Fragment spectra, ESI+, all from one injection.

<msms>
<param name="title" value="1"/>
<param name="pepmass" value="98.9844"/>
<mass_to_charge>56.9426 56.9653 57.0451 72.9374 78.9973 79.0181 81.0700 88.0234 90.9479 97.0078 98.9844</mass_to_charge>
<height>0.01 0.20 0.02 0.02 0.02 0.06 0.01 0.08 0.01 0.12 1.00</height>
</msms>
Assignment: No confident match or formula. Observed at 71 s.

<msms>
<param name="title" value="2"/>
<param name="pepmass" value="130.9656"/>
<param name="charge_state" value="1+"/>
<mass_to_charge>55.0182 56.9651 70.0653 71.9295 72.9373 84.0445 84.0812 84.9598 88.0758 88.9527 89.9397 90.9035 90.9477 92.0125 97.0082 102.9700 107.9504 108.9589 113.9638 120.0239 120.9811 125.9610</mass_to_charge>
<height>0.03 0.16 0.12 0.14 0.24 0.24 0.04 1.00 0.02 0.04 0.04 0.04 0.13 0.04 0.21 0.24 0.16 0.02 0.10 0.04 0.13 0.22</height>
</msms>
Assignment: Likely inorganic or metal-containing ion. Confidence 0.80. Observed at 73 s.

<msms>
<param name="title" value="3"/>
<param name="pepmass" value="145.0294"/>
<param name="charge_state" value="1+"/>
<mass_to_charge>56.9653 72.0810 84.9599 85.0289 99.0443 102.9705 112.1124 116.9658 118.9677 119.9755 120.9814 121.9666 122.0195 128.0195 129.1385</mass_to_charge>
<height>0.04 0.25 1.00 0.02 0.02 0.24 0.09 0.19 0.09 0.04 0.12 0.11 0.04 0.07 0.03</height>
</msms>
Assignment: Likely inorganic or metal-containing ion. Confidence 0.80. Observed at 73 s.

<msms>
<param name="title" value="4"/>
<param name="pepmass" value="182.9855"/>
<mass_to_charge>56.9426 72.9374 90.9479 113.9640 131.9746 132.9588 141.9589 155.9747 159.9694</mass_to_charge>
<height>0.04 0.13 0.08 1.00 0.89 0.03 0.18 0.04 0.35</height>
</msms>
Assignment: Likely inorganic or metal-containing ion. Confidence 0.80. Observed at 77 s.

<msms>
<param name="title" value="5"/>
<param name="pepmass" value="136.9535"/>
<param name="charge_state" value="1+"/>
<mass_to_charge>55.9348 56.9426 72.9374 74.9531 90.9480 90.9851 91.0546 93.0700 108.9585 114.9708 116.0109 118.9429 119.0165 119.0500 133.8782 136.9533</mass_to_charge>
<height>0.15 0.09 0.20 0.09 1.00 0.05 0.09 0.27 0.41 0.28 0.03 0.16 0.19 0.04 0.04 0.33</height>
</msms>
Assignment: Likely inorganic or metal-containing ion. Confidence 0.80. Observed at 78 s.

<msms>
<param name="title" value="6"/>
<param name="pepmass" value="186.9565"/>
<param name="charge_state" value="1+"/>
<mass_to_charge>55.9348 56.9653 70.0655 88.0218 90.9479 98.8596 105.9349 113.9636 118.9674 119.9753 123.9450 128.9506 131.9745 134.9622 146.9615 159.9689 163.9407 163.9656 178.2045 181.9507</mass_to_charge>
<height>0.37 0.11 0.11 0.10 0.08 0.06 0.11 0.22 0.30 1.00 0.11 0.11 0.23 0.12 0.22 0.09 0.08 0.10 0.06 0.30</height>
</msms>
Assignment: Likely inorganic or metal-containing ion. Confidence 0.80. Observed at 79 s.

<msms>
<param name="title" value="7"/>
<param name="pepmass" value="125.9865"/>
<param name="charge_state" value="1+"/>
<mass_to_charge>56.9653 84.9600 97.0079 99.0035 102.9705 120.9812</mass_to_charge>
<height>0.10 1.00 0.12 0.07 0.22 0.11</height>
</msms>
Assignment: Likely inorganic or metal-containing ion. Confidence 0.80. Observed at 80 s.

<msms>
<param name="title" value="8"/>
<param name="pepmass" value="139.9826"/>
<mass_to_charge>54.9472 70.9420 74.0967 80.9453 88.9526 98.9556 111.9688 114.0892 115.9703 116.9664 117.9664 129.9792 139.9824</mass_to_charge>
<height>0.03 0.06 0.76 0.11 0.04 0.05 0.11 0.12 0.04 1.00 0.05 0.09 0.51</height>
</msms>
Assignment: Likely inorganic or metal-containing ion. Confidence 0.80. Observed at 81 s.

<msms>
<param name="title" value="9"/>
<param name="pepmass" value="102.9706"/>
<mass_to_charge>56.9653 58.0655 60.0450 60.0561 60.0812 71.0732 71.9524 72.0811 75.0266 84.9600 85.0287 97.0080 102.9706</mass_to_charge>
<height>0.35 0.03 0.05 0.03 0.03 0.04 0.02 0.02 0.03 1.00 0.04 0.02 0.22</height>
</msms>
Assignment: Likely inorganic or metal-containing ion. Confidence 0.80. Observed at 81 s.

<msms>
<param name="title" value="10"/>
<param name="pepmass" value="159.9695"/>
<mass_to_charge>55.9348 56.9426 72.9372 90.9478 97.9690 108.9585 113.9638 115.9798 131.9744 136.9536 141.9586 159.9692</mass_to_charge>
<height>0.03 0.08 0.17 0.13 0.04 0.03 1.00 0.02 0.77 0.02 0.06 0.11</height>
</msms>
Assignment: Likely inorganic or metal-containing ion. Confidence 0.80. Observed at 81 s.

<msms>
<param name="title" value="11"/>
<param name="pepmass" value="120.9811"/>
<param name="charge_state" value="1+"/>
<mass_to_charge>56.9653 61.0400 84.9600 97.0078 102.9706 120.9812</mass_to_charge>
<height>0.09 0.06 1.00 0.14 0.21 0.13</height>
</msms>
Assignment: Likely inorganic or metal-containing ion. Confidence 0.80. Observed at 83 s.

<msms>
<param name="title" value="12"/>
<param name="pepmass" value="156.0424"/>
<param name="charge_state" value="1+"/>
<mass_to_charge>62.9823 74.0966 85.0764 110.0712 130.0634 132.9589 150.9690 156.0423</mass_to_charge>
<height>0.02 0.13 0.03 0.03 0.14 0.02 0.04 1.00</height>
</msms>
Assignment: Unknown. Observed at 84 s.

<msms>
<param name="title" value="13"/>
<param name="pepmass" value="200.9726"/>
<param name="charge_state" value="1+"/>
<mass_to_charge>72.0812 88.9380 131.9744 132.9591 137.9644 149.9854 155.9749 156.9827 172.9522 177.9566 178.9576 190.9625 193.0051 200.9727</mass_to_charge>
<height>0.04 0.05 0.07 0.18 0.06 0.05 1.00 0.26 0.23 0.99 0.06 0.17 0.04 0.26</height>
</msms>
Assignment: Likely inorganic or metal-containing ion. Confidence 0.80. Observed at 84 s.

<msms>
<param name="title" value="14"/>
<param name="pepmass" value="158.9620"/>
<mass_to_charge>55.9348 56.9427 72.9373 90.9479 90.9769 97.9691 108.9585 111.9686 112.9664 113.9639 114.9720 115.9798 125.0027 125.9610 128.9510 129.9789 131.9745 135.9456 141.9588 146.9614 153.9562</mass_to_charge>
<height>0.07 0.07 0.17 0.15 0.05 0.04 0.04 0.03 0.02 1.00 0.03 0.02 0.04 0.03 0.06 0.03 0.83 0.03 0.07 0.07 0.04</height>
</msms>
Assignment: Likely inorganic or metal-containing ion. Confidence 0.80. Observed at 84 s.

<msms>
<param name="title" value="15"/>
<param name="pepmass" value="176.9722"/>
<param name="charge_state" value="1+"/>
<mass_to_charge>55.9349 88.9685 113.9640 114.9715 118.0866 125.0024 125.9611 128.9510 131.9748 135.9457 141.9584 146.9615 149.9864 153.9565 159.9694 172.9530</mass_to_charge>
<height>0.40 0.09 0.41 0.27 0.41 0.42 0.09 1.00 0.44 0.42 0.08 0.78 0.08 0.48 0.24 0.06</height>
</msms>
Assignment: Likely inorganic or metal-containing ion. Confidence 0.80. Observed at 85 s.

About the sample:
Sample metadata: run type: pooled QC; method: positive mode, data-dependent MS2, Q Exactive
Data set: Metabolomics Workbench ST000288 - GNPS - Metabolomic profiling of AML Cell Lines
Tags: Metabolomics Workbench, ST000288, In vitro study
